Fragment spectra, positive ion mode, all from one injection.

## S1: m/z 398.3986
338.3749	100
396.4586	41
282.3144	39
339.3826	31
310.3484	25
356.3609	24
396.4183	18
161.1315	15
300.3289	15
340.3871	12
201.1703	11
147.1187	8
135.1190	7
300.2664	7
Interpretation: Ion formula probably C25H52NO2+. This scan alone may not settle the call. Observed at 10.1 min.

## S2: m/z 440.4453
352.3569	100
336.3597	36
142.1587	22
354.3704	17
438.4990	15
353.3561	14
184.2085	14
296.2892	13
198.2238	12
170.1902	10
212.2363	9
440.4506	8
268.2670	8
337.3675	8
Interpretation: Ion formula probably C28H58NO2+. Estimated probability 0.84. Observed at 10.1 min.

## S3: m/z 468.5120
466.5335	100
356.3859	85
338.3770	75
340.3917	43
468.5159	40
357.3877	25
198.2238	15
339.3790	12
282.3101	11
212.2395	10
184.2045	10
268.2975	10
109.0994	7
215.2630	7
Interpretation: Ion formula probably C31H66NO+. Observed at 10.1 min.

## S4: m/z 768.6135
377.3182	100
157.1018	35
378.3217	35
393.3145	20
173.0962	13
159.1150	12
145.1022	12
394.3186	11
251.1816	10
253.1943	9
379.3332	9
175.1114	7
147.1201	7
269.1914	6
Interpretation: Ion formula probably C48H82NO6+. This scan alone may not settle the call. Estimated probability 0.80. Observed at 10.1 min.

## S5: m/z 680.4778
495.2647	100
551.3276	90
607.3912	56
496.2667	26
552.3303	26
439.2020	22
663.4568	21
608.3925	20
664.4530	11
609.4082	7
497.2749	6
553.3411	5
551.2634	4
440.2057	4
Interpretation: Fragment formulas: 607.3912 C38H56O4P+, 551.3276 C34H48O4P+, 495.2647 C30H40O4P+. [M+NH4]+ of C42H63O4P, probably Tris(2,4-di-tert-butylphenyl)phosphate, CC(C)(C)c1ccc(OP(=O)(Oc2ccc(C(C)(C)C)cc2C(C)(C)C)Oc2ccc(C(C)(C)C)cc2C(C)(C)C)c(C(C)(C)C)c1. Likely class: Organic phosphoric acids and derivatives. Estimated probability 0.80. Observed at 10.3 min.
Structure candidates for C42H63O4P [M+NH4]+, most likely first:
Tris(2,4-di-tert-butylphenyl)phosphate, CC(C)(C)c1ccc(OP(=O)(Oc2ccc(C(C)(C)C)cc2C(C)(C)C)Oc2ccc(C(C)(C)C)cc2C(C)(C)C)c(C(C)(C)C)c1 0.80
something else 0.20

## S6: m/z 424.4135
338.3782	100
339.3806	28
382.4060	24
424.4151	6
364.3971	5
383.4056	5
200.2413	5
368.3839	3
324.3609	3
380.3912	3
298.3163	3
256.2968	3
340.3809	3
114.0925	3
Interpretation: Precursor loses C2H2O to 382.4060. Ion formula probably C27H54NO2+. This scan alone may not settle the call. Estimated probability 0.70. Observed at 10.3 min.

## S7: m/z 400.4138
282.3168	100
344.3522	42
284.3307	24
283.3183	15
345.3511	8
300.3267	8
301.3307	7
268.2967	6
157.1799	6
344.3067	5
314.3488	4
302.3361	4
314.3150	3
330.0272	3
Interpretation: Precursor loses C4H8 to 344.3522. Ranked ion formulas (unconfirmed): C25H54NO2+ (41% of fragment height). Top candidate: [M+H]+ of C25H53NO2. Observed at 10.3 min.

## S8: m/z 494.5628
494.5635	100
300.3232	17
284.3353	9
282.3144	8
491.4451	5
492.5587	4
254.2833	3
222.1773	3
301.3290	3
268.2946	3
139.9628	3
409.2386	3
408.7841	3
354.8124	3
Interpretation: Ion formula probably C34H72N+. This scan alone may not settle the call. Observed at 10.3 min.

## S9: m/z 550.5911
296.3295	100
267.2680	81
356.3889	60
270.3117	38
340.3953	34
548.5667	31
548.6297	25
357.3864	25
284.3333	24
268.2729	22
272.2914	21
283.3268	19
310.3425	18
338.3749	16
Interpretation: Ion formula probably C37H76NO+. Observed at 10.4 min.

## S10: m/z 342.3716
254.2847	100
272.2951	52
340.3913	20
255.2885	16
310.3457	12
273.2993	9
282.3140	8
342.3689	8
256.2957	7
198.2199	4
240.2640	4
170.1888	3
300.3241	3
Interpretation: Precursor loses CH4O to 310.3457. Ranked ion formulas (unconfirmed): C22H48NO+ (44% of fragment height). Top candidate: [M+H]+ of C22H47NO. Under C22H48NO+: fragment formulas: 272.2951 C17H38NO+, 254.2847 C17H36N+. Observed at 10.4 min.

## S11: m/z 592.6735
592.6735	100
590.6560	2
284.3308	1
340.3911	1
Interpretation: Ion formula probably C41H86N+. This scan alone may not settle the call. Observed at 10.5 min.

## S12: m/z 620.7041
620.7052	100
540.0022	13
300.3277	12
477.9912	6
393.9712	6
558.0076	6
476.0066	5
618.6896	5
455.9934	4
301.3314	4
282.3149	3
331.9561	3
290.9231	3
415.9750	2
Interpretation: Reads as inorganic or metal-containing ion. This scan alone may not settle the call. Estimated probability 0.77. Observed at 10.5 min.

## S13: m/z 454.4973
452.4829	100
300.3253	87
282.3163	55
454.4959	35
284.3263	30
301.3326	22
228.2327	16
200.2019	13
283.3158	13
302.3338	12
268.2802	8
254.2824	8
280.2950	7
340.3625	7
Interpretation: Ion formula probably C30H64NO+. This scan alone may not settle the call. Observed at 10.6 min.

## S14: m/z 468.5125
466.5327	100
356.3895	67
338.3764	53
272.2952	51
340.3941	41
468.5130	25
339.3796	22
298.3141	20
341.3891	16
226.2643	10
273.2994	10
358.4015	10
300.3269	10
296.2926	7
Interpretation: Ion formula probably C31H66NO+. Observed at 10.6 min.

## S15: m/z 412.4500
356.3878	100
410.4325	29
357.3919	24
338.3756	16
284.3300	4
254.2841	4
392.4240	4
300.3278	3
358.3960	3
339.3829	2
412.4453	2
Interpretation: Precursor loses C4H8 to 356.3878. Ion formula C27H58NO+; adduct and structure open. This scan alone may not settle the call. Estimated probability 0.90. Observed at 10.7 min.

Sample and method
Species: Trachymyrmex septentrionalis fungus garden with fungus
MS platform: maXis
Study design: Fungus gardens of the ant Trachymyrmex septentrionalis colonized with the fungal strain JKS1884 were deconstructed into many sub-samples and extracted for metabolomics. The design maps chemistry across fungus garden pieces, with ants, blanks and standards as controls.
Extract: dichloromethane-methanol 2:1
Method: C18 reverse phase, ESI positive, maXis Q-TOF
Material: fungus garden
Strain: JKS1884
Dataset: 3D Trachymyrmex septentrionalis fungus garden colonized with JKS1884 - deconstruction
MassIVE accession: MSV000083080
